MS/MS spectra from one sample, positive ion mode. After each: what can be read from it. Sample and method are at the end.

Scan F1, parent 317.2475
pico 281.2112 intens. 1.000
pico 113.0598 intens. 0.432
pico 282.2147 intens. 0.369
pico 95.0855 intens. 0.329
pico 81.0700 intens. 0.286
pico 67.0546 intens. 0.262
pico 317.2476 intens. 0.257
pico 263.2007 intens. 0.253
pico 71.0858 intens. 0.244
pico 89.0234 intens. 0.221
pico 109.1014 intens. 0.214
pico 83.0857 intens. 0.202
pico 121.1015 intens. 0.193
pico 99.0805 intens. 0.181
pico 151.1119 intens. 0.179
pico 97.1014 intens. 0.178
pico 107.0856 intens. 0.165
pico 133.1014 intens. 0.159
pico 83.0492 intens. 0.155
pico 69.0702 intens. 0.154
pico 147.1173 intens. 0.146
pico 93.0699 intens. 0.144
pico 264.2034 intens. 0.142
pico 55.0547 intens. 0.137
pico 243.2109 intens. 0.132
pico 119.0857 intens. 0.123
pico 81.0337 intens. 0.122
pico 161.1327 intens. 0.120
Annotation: Likely formula C21H32O2 ([M+H]+, ion C21H33O2+). Eluted at 294 s.
Peak formulas, by exact mass: 317.2476 C21H33O2+ precursor | 263.2007 C17H27O2+ (C4H6 lost) | 243.2109 C18H27+ (C3H6O2 lost) | 161.1327 C12H17+ | 151.1119 C10H15O+ | 147.1173 C11H15+ | 133.1014 C10H13+ | 121.1015 C9H13+ | 119.0857 C9H11+ | 113.0598 C6H9O2+ | 109.1014 C8H13+ | 107.0856 C8H11+ | 99.0805 C6H11O+ | 97.1014 C7H13+ | 95.0855 C7H11+ | 93.0699 C7H9+ | 83.0857 C6H11+ | 83.0492 C5H7O+ | 81.0700 C6H9+ | 81.0337 C5H5O+ | 71.0858 C5H11+ | 69.0702 C5H9+ | 67.0546 C5H7+ | 55.0547 C4H7+

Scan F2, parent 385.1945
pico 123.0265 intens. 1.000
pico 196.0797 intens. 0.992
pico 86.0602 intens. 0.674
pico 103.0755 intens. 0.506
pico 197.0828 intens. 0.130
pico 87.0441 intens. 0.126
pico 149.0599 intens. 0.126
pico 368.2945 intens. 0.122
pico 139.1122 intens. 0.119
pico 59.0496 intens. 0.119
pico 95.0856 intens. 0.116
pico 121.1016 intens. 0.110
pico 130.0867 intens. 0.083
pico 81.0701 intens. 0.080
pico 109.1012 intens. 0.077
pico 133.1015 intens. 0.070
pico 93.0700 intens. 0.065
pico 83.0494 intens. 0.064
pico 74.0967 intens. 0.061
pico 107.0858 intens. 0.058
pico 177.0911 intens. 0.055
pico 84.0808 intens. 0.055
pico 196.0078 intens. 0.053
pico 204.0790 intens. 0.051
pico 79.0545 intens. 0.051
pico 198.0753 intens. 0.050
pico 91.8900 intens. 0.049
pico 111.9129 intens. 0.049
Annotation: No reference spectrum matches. Tentative formulas, best first: C22H29N2O2S+ (score 0.72, explains 92%). If right, neutral C22H28N2O2S, [M+H]+. Under C22H29N2O2S+: fragments: 196.0797 C10H14NOS+, 177.0911 C11H13O2+, 149.0599 C9H9O2+, 139.1122 C9H15O+, 133.1015 C10H13+, 130.0867 C6H12NO2+, 123.0265 C7H7S+, 121.1016 C9H13+, 109.1012 C8H13+, 107.0858 C8H11+, 103.0755 C5H11O2+, 95.0856 C7H11+, 93.0700 C7H9+, 87.0441 C4H7O2+, 86.0602 C4H8NO+, 84.0808 C5H10N+, 83.0494 C5H7O+, 81.0701 C6H9+, 79.0545 C6H7+, 74.0967 C4H12N+, 59.0496 C3H7O+. Eluted at 299 s.

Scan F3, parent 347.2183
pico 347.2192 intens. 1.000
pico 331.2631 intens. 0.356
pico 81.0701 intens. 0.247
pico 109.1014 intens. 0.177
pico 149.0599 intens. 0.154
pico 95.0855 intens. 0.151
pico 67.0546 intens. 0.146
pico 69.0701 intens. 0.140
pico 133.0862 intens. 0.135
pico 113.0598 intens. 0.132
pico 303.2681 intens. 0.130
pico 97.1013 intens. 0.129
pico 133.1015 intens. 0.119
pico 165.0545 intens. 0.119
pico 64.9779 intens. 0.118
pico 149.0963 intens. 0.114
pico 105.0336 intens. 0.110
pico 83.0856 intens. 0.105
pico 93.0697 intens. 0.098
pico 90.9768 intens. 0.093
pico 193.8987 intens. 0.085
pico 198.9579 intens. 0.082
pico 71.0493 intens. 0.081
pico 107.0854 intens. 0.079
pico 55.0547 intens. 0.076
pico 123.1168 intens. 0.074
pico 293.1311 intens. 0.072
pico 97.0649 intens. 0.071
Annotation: Ion formula probably C19H32NaO4+. This ion alone may not settle the call. Eluted at 310 s.
Peak formulas, by exact mass: 347.2192 C19H32NaO4+ precursor | 165.0545 C9H9O3+ | 149.0963 C10H13O+ | 149.0599 C9H9O2+ | 133.1015 C10H13+ | 123.1168 C9H15+ | 113.0598 C6H9O2+ | 109.1014 C8H13+ | 107.0854 C8H11+ | 105.0336 C7H5O+ | 97.1013 C7H13+ | 97.0649 C6H9O+ | 95.0855 C7H11+ | 93.0697 C7H9+ | 83.0856 C6H11+ | 81.0701 C6H9+ | 71.0493 C4H7O+ | 69.0701 C5H9+ | 67.0546 C5H7+ | 55.0547 C4H7+

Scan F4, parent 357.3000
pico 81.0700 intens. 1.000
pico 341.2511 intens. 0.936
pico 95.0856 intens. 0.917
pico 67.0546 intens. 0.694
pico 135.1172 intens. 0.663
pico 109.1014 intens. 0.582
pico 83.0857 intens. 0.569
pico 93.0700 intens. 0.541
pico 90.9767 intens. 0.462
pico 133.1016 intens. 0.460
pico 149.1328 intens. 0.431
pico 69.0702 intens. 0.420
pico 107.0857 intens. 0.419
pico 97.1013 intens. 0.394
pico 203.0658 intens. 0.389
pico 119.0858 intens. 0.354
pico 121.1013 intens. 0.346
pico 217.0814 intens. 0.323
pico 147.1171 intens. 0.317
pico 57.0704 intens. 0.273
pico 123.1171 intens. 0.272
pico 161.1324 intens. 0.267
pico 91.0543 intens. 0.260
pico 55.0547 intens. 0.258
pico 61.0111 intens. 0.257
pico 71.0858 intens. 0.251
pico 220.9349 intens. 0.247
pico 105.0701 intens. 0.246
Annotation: Probably MG 18:1, C21H40O4, as [M+H]+. Eluted at 314 s.
Peak formulas, by exact mass: 161.1324 C12H17+ | 149.1328 C11H17+ | 147.1171 C11H15+ | 135.1172 C10H15+ | 133.1016 C10H13+ | 123.1171 C9H15+ | 121.1013 C9H13+ | 119.0858 C9H11+ | 109.1014 C8H13+ | 107.0857 C8H11+ | 105.0701 C8H9+ | 97.1013 C7H13+ | 95.0856 C7H11+ | 93.0700 C7H9+ | 91.0543 C7H7+ | 83.0857 C6H11+ | 81.0700 C6H9+ | 71.0858 C5H11+ | 69.0702 C5H9+ | 67.0546 C5H7+ | 57.0704 C4H9+ | 55.0547 C4H7+

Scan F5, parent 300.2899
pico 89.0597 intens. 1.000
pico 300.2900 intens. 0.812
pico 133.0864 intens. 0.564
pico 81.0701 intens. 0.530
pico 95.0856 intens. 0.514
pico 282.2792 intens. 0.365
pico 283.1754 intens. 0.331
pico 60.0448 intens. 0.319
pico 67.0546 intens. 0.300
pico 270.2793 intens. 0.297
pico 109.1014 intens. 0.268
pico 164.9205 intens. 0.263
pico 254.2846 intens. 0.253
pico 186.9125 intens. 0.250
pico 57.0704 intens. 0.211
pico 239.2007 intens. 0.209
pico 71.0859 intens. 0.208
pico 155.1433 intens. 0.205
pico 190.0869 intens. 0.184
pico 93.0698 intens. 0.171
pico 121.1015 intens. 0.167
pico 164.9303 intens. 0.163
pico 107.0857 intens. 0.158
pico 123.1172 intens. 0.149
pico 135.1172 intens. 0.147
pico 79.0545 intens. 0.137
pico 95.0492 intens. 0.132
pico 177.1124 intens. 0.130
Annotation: Likely formula C18H37NO2 ([M+H]+, ion C18H38NO2+). Eluted at 315 s.
Peak formulas, by exact mass: 300.2900 C18H38NO2+ precursor | 282.2792 C18H36NO+ (H2O lost) | 270.2793 C17H36NO+ (CH2O lost) | 254.2846 C17H36N+ (CH2O2 lost) | 155.1433 C10H19O+ | 135.1172 C10H15+ | 123.1172 C9H15+ | 121.1015 C9H13+ | 109.1014 C8H13+ | 107.0857 C8H11+ | 95.0856 C7H11+ | 95.0492 C6H7O+ | 93.0698 C7H9+ | 81.0701 C6H9+ | 79.0545 C6H7+ | 71.0859 C5H11+ | 67.0546 C5H7+ | 60.0448 C2H6NO+ | 57.0704 C4H9+

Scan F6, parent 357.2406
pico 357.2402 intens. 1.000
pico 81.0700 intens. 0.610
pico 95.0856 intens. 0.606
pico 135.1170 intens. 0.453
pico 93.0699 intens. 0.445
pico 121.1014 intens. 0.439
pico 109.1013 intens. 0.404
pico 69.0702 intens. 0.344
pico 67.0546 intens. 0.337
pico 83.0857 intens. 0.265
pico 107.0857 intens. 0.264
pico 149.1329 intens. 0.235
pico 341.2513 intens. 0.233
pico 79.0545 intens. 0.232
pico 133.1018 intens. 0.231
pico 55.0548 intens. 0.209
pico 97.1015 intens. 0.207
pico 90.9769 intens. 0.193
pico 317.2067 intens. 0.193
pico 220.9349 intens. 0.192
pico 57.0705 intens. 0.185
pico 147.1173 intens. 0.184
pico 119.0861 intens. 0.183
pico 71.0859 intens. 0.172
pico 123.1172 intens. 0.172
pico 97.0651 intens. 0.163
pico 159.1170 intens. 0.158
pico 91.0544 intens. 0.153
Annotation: Likely formula C21H34O3 ([M+Na]+, ion C21H34NaO3+). Eluted at 316 s.
Peak formulas, by exact mass: 357.2402 C21H34NaO3+ precursor | 159.1170 C12H15+ | 149.1329 C11H17+ | 147.1173 C11H15+ | 135.1170 C10H15+ | 133.1018 C10H13+ | 123.1172 C9H15+ | 121.1014 C9H13+ | 119.0861 C9H11+ | 109.1013 C8H13+ | 107.0857 C8H11+ | 97.1015 C7H13+ | 97.0651 C6H9O+ | 95.0856 C7H11+ | 93.0699 C7H9+ | 91.0544 C7H7+ | 83.0857 C6H11+ | 81.0700 C6H9+ | 79.0545 C6H7+ | 71.0859 C5H11+ | 69.0702 C5H9+ | 67.0546 C5H7+ | 57.0705 C4H9+ | 55.0548 C4H7+

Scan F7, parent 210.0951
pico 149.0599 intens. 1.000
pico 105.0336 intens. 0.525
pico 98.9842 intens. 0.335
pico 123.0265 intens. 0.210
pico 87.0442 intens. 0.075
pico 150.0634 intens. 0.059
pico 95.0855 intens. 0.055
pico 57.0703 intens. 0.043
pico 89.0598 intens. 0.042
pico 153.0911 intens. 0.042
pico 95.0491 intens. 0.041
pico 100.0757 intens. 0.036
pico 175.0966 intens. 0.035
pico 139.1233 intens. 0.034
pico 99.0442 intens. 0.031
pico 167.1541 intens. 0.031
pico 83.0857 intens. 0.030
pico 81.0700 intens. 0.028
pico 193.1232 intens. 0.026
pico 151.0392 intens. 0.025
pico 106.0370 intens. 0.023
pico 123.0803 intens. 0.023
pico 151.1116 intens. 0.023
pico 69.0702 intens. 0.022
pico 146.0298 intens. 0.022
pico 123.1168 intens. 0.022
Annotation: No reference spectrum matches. No formula scored well. Fragments with one fitting formula: 95.0855 C7H11+. Eluted at 318 s.

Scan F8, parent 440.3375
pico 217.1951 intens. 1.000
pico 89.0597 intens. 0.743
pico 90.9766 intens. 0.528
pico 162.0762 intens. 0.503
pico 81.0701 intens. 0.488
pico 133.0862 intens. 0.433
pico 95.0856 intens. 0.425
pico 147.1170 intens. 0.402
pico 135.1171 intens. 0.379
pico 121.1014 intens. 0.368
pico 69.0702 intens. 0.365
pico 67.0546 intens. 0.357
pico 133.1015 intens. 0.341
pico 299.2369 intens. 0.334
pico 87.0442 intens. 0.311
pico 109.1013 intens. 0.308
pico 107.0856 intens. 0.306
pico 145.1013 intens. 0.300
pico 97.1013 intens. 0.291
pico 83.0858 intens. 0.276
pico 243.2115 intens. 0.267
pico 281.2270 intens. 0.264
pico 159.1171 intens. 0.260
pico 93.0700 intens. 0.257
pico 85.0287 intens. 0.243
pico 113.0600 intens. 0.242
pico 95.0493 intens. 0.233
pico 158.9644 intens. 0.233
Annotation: Ion formula probably C25H46NO5+. Eluted at 319 s.
Peak formulas, by exact mass: 217.1951 C16H25+ | 162.0762 C6H12NO4+ | 159.1171 C12H15+ | 147.1170 C11H15+ | 145.1013 C11H13+ | 135.1171 C10H15+ | 133.1015 C10H13+ | 121.1014 C9H13+ | 113.0600 C6H9O2+ | 109.1013 C8H13+ | 107.0856 C8H11+ | 97.1013 C7H13+ | 95.0856 C7H11+ | 95.0493 C6H7O+ | 93.0700 C7H9+ | 87.0442 C4H7O2+ | 85.0287 C4H5O2+ | 83.0858 C6H11+ | 81.0701 C6H9+ | 69.0702 C5H9+ | 67.0546 C5H7+

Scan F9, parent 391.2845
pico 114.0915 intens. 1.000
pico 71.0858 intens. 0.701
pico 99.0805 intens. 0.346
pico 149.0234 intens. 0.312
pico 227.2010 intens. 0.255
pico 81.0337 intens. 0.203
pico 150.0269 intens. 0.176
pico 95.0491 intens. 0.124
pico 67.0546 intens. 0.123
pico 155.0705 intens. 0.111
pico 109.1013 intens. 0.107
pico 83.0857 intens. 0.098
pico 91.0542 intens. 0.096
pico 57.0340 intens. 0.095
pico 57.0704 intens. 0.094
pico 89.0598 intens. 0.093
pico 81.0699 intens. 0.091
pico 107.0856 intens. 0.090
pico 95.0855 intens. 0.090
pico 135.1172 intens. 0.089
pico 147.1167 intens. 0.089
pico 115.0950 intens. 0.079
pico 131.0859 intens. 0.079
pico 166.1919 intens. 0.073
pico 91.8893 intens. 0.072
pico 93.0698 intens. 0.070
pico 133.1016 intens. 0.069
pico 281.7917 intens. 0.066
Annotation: Likely formula C24H38O4 ([M+H]+, ion C24H39O4+). Eluted at 329 s.
Peak formulas, by exact mass: 227.2010 C14H27O2+ | 155.0705 C8H11O3+ | 149.0234 C8H5O3+ | 147.1167 C11H15+ | 135.1172 C10H15+ | 133.1016 C10H13+ | 131.0859 C10H11+ | 109.1013 C8H13+ | 107.0856 C8H11+ | 99.0805 C6H11O+ | 95.0855 C7H11+ | 95.0491 C6H7O+ | 93.0698 C7H9+ | 91.0542 C7H7+ | 83.0857 C6H11+ | 81.0699 C6H9+ | 81.0337 C5H5O+ | 71.0858 C5H11+ | 67.0546 C5H7+ | 57.0704 C4H9+ | 57.0340 C3H5O+

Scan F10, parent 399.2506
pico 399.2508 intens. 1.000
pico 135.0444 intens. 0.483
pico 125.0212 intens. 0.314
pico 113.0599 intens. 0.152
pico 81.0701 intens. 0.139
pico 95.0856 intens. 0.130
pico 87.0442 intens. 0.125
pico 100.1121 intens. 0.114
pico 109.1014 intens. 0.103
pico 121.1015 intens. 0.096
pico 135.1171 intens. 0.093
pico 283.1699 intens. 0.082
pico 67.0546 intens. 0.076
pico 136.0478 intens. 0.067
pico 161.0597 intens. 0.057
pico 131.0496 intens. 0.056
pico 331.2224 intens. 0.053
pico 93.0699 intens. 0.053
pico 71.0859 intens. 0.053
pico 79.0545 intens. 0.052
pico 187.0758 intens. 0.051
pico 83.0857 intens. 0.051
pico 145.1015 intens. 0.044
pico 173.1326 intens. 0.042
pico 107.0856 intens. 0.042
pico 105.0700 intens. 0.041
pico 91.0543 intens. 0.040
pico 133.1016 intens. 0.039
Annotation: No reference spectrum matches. No formula scored well. Fragments with one fitting formula: 173.1326 C13H17+, 145.1015 C11H13+, 135.1171 C10H15+, 133.1016 C10H13+, 121.1015 C9H13+, 113.0599 C6H9O2+, 109.1014 C8H13+, 107.0856 C8H11+, 105.0700 C8H9+, 100.1121 C6H14N+, 95.0856 C7H11+, 93.0699 C7H9+, 91.0543 C7H7+, 87.0442 C4H7O2+, 83.0857 C6H11+, 81.0701 C6H9+, 79.0545 C6H7+, 71.0859 C5H11+, 67.0546 C5H7+. Eluted at 382 s.

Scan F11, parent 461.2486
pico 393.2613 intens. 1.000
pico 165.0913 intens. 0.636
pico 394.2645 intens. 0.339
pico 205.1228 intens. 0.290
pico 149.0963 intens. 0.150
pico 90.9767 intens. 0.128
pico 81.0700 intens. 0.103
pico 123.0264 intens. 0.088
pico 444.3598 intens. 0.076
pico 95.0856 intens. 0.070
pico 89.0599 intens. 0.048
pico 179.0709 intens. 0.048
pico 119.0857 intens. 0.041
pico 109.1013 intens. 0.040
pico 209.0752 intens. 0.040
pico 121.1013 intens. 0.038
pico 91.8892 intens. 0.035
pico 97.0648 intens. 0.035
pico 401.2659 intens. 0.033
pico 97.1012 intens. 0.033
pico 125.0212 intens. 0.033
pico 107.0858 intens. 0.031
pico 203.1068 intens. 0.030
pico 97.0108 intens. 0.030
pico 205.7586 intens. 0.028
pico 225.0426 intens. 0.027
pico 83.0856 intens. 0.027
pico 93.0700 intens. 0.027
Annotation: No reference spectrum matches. No formula scored well. Fragments with one fitting formula: 165.0913 C10H13O2+, 149.0963 C10H13O+, 95.0856 C7H11+, 81.0700 C6H9+. Eluted at 387 s.

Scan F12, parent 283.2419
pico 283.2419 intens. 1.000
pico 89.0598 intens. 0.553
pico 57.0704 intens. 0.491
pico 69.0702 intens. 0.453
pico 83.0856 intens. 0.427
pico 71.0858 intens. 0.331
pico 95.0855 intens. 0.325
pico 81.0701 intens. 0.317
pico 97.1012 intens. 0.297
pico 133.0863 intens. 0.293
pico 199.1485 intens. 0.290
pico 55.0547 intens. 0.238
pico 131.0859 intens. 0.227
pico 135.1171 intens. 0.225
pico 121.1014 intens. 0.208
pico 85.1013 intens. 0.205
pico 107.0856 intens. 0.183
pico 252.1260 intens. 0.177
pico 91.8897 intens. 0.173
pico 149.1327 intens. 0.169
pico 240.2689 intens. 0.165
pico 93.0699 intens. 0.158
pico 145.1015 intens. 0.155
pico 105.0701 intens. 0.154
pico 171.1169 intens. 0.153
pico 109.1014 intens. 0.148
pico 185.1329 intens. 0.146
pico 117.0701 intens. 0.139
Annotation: The ion is C21H31+. This ion alone may not settle the call. Eluted at 393 s.
Peak formulas, by exact mass: 283.2419 C21H31+ precursor | 199.1485 C15H19+ (C6H12 lost) | 185.1329 C14H17+ (C7H14 lost) | 171.1169 C13H15+ | 149.1327 C11H17+ | 145.1015 C11H13+ | 135.1171 C10H15+ | 131.0859 C10H11+ | 121.1014 C9H13+ | 117.0701 C9H9+ | 109.1014 C8H13+ | 107.0856 C8H11+ | 105.0701 C8H9+ | 97.1012 C7H13+ | 95.0855 C7H11+ | 93.0699 C7H9+ | 85.1013 C6H13+ | 83.0856 C6H11+ | 81.0701 C6H9+ | 71.0858 C5H11+ | 69.0702 C5H9+ | 57.0704 C4H9+ | 55.0547 C4H7+

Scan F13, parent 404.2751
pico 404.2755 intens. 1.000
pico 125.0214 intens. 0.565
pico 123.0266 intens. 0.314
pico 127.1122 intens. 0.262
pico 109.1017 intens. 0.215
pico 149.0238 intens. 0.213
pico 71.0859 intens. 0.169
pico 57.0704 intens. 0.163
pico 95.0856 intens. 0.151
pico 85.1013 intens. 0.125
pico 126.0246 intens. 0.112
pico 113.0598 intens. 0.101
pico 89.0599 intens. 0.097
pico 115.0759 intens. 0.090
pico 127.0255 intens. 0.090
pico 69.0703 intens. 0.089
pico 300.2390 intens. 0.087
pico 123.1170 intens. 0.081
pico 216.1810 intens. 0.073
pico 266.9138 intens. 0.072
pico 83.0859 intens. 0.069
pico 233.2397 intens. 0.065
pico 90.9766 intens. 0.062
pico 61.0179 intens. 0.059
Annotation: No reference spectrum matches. No formula scored well. Fragments with one fitting formula: 127.1122 C8H15O+, 123.1170 C9H15+, 115.0759 C6H11O2+, 113.0598 C6H9O2+, 109.1017 C8H13+, 95.0856 C7H11+, 89.0599 C4H9O2+, 85.1013 C6H13+, 83.0859 C6H11+, 71.0859 C5H11+, 69.0703 C5H9+, 57.0704 C4H9+. Often a marker: 89.0599 (polyethylene glycol unit); isomers are possible. Eluted at 393 s.

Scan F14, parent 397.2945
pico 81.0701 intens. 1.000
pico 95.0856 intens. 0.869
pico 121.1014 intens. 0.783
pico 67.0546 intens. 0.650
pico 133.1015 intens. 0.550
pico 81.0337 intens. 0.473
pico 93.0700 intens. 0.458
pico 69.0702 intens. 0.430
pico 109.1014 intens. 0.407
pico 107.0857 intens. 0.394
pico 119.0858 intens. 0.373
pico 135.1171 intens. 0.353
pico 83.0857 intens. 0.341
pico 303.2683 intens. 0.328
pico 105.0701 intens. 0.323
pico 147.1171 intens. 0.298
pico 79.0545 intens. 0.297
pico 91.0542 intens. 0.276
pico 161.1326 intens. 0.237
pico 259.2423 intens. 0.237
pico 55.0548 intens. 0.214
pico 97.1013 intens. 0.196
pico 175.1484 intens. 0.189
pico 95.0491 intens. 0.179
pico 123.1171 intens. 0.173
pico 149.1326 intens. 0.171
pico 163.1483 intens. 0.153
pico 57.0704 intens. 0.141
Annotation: Ion formula probably C23H41O5+. Eluted at 400 s.
Peak formulas, by exact mass: 303.2683 C21H35O+ (C2H6O4 lost) | 259.2423 C19H31+ | 175.1484 C13H19+ | 163.1483 C12H19+ | 161.1326 C12H17+ | 149.1326 C11H17+ | 147.1171 C11H15+ | 135.1171 C10H15+ | 133.1015 C10H13+ | 123.1171 C9H15+ | 121.1014 C9H13+ | 119.0858 C9H11+ | 109.1014 C8H13+ | 107.0857 C8H11+ | 105.0701 C8H9+ | 97.1013 C7H13+ | 95.0856 C7H11+ | 95.0491 C6H7O+ | 93.0700 C7H9+ | 91.0542 C7H7+ | 83.0857 C6H11+ | 81.0701 C6H9+ | 81.0337 C5H5O+ | 79.0545 C6H7+ | 69.0702 C5H9+ | 67.0546 C5H7+ | 57.0704 C4H9+ | 55.0548 C4H7+

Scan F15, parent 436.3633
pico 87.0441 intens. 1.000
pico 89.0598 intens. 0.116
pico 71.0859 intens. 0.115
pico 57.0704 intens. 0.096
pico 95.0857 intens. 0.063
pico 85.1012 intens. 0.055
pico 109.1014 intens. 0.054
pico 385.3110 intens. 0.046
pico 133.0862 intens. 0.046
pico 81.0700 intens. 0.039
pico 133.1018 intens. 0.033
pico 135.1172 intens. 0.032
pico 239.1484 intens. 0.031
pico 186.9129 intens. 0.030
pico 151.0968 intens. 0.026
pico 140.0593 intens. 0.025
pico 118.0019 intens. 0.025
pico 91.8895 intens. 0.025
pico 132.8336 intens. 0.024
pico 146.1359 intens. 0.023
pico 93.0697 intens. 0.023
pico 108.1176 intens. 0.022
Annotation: Likely formula C23H46O6 ([M+NH4]+, ion C23H50NO6+). Eluted at 412 s.
Peak formulas, by exact mass: 109.1014 C8H13+ | 95.0857 C7H11+ | 87.0441 C4H7O2+ | 85.1012 C6H13+ | 71.0859 C5H11+ | 57.0704 C4H9+
Structure candidates for C23H46O6 [M+NH4]+, most likely first: 2-[2-[2-(2-tridecoxyethoxy)ethoxy]ethoxy]ethyl acetate, CCCCCCCCCCCCCOCCOCCOCCOCCOC(C)=O (0.48) | other (0.52)

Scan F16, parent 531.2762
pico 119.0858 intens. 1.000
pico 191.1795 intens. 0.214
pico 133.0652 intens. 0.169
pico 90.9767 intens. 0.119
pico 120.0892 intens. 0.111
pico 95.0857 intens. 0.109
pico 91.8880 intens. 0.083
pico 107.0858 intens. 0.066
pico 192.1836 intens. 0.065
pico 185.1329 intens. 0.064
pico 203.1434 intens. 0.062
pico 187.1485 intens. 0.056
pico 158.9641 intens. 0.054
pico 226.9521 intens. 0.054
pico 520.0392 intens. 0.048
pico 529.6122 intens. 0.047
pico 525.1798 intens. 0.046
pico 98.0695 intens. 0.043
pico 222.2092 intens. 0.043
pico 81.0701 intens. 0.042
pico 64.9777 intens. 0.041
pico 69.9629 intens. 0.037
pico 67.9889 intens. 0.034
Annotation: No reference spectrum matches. Tentative formulas, best first: C21H43N2O13+ (score 0.12, explains 64%). Fragments with one fitting formula: 119.0858 C9H11+, 107.0858 C8H11+, 95.0857 C7H11+. Eluted at 416 s.

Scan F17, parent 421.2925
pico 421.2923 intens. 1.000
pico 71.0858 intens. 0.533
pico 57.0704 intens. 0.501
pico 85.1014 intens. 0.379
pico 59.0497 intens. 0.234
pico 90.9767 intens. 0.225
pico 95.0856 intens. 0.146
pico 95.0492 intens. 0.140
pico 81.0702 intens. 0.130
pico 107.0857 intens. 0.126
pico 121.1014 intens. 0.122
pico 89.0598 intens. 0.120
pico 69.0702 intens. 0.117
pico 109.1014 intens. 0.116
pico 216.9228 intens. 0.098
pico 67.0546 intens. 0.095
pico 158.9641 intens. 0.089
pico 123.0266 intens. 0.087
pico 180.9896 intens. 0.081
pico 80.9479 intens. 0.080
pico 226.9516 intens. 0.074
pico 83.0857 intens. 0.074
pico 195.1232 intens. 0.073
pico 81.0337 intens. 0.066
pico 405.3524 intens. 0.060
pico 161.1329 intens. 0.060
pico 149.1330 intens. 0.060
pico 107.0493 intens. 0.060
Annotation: Ion formula probably C23H42NaO5+. This ion alone may not settle the call. Eluted at 420 s.
Peak formulas, by exact mass: 421.2923 C23H42NaO5+ precursor | 195.1232 C8H19O5+ | 161.1329 C12H17+ | 149.1330 C11H17+ | 121.1014 C9H13+ | 109.1014 C8H13+ | 107.0857 C8H11+ | 107.0493 C7H7O+ | 95.0856 C7H11+ | 95.0492 C6H7O+ | 85.1014 C6H13+ | 83.0857 C6H11+ | 81.0702 C6H9+ | 81.0337 C5H5O+ | 71.0858 C5H11+ | 69.0702 C5H9+ | 67.0546 C5H7+ | 59.0497 C3H7O+ | 57.0704 C4H9+

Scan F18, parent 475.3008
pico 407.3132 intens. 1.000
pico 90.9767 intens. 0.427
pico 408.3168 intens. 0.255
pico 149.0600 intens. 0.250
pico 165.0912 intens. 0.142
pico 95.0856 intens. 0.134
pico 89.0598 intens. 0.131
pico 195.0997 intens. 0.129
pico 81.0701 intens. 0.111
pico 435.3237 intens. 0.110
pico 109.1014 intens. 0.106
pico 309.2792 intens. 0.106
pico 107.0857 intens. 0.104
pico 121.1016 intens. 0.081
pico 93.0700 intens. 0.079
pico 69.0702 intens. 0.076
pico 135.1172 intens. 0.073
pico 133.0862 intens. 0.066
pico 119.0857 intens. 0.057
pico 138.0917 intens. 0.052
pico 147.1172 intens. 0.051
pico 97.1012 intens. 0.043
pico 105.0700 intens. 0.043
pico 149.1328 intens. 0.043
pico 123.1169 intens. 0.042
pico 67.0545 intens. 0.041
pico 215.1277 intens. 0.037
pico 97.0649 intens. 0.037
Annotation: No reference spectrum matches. No formula scored well. Fragments with one fitting formula: 165.0912 C10H13O2+, 147.1172 C11H15+, 138.0917 C8H12NO+, 135.1172 C10H15+, 133.0862 C6H13O3+, 121.1016 C9H13+, 119.0857 C9H11+, 109.1014 C8H13+, 107.0857 C8H11+, 95.0856 C7H11+, 93.0700 C7H9+, 89.0598 C4H9O2+, 81.0701 C6H9+, 69.0702 C5H9+. Eluted at 422 s.

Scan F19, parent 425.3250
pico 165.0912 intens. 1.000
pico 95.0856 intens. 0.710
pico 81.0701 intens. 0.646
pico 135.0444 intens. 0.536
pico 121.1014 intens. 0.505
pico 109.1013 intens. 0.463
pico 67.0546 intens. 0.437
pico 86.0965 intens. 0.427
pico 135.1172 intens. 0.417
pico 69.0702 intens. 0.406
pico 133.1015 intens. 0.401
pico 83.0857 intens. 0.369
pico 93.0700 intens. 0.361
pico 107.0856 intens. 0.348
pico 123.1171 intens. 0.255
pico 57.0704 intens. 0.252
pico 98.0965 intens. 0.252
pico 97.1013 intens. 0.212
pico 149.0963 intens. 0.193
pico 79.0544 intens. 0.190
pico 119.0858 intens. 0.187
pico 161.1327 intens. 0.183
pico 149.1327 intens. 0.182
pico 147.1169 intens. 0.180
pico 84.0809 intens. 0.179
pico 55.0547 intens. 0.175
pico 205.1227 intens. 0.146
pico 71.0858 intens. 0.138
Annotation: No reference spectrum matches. No formula scored well. Fragments with one fitting formula: 161.1327 C12H17+, 149.1327 C11H17+, 149.0963 C10H13O+, 147.1169 C11H15+, 135.1172 C10H15+, 133.1015 C10H13+, 123.1171 C9H15+, 121.1014 C9H13+, 119.0858 C9H11+, 109.1013 C8H13+, 107.0856 C8H11+, 98.0965 C6H12N+, 97.1013 C7H13+, 95.0856 C7H11+, 93.0700 C7H9+, 86.0965 C5H12N+, 84.0809 C5H10N+, 83.0857 C6H11+, 81.0701 C6H9+, 79.0544 C6H7+, 71.0858 C5H11+, 69.0702 C5H9+, 67.0546 C5H7+, 57.0704 C4H9+, 55.0547 C4H7+. Often a marker: 86.0965 (leucine or isoleucine immonium), 84.0809 (lysine or pipecolate immonium); isomers are possible. Eluted at 423 s.

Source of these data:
Species: Homo sapiens
Mass spectrometer: Q Exactive
Study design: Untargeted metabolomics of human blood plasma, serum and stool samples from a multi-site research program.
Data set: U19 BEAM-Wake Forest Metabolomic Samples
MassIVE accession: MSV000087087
